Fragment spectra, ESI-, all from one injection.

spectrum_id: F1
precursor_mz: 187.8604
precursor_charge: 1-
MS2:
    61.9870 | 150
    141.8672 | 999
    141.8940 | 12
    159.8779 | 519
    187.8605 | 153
Likely inorganic or metal-containing ion. Confidence 0.80. Retention 10.5 min. Collision energy 30.

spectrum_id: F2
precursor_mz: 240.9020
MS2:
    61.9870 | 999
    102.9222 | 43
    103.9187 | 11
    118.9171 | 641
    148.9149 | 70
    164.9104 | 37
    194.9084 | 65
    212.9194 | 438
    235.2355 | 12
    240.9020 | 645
Likely inorganic or metal-containing ion. Confidence 0.80. Retention 10.5 min. Collision energy 30.

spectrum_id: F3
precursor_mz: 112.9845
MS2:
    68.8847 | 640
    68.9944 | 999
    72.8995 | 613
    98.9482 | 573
Likely inorganic or metal-containing ion. Confidence 0.65. Retention 10.6 min. Collision energy 30.

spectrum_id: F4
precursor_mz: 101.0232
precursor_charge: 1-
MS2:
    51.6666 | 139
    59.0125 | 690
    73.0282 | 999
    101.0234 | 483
The ion is C4H5O3-. Confidence 0.91. Retention 10.7 min. Collision energy 30.
Assigned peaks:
m/z 59.0125 C2H3O2- loss of C2H2O
m/z 73.0282 C3H5O2- loss of CO
m/z 101.0234 C4H5O3- precursor

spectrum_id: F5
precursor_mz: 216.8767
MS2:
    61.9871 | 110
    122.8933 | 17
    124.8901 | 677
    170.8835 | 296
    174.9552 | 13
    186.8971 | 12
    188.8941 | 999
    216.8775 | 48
Likely inorganic or metal-containing ion. Confidence 0.80. Retention 10.7 min. Collision energy 30.

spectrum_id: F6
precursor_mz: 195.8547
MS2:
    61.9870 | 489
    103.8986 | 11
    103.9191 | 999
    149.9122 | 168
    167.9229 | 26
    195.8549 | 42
Likely inorganic or metal-containing ion. Confidence 0.80. Retention 10.8 min. Collision energy 30.

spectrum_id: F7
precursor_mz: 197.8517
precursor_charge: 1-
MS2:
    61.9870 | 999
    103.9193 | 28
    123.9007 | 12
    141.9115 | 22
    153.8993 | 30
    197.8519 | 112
Likely inorganic or metal-containing ion. Confidence 0.80. Retention 10.8 min. Collision energy 30.

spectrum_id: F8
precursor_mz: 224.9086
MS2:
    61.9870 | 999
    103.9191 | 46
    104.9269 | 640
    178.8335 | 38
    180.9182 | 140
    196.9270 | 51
Likely inorganic or metal-containing ion. Confidence 0.80. Retention 10.9 min. Collision energy 30.

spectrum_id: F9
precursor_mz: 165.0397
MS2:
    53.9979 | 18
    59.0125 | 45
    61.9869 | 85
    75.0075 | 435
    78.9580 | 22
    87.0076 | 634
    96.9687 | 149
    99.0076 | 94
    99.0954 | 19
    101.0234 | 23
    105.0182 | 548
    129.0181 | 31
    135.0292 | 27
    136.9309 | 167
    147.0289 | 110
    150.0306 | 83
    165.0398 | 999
Best ion formula, uncertain: C5H9O6-. The call may need more than this one scan. Confidence 0.57. Retention 11.0 min. Collision energy 30.
Assigned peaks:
m/z 59.0125 C2H3O2- loss of C3H6O4
m/z 75.0075 C2H3O3- loss of C3H6O3
m/z 87.0076 C3H3O3- loss of C2H6O3
m/z 99.0076 C4H3O3- loss of CH6O3
m/z 105.0182 C3H5O4- loss of C2H4O2
m/z 129.0181 C5H5O4- loss of 2 H2O
m/z 135.0292 C4H7O5- loss of CH2O
m/z 147.0289 C5H7O5- loss of H2O
m/z 165.0398 C5H9O6- precursor

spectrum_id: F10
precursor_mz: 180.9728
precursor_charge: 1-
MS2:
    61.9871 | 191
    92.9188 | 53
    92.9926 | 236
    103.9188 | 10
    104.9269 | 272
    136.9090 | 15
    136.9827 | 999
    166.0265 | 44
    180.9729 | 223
Likely inorganic or metal-containing ion. Confidence 0.80. Retention 11.0 min. Collision energy 30.

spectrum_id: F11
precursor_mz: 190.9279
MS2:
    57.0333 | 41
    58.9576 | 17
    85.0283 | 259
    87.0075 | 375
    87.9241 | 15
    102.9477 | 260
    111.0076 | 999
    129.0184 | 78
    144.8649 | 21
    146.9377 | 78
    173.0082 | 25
Likely inorganic or metal-containing ion. Confidence 0.80. The spectrum may be mixed. Retention 11.0 min. Collision energy 30.

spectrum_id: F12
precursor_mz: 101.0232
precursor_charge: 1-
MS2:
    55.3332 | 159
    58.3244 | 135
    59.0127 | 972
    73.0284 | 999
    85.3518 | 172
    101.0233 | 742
The ion is C4H5O3-. Confidence 0.91. Retention 11.0 min. Collision energy 30.
Assigned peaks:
m/z 59.0127 C2H3O2- loss of C2H2O
m/z 73.0284 C3H5O2- loss of CO
m/z 101.0233 C4H5O3- precursor

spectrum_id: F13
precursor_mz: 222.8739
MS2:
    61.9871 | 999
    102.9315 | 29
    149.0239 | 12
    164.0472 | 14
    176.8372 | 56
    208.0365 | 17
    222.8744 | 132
Likely inorganic or metal-containing ion. Confidence 0.80. Retention 11.1 min. Collision energy 30.

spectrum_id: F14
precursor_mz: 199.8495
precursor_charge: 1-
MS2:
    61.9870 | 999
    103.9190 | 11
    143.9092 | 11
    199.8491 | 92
Likely inorganic or metal-containing ion. This scan alone may not settle the call. Confidence 0.78. Retention 11.1 min. Collision energy 30.

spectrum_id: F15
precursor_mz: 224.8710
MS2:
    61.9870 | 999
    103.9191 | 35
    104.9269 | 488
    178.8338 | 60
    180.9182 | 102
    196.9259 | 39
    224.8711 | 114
Likely inorganic or metal-containing ion. Confidence 0.80. The spectrum may be mixed. Retention 11.2 min. Collision energy 30.

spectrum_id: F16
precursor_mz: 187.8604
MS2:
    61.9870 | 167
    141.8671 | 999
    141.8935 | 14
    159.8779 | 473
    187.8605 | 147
Likely inorganic or metal-containing ion. Confidence 0.80. Retention 11.2 min. Collision energy 30.

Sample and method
Species: Arabidopsis thaliana
Acquired on: Thermo Q Exactive HF hybrid Orbitrap
Material: plant tissue
Method: HILIC amide, negative mode
Title: Arabidopsis Nit1 knockout metabolomics
Accession: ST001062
